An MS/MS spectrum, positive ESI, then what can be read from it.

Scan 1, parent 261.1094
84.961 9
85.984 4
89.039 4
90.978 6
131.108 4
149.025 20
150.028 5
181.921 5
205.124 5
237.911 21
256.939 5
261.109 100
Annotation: Likely inorganic or metal-containing ion. This scan alone may not settle the call. Observed at 8.7 min.

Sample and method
Source given for the study: drinking fountain
Instrument: Q Exactive
Preparation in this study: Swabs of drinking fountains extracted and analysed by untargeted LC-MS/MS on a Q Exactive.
Material: drinking fountain swab
Setting: public drinking fountain
Project: Wide MS Course Human Habitat Group 5
Keywords: Metabolomics, Meta-metabolimcs
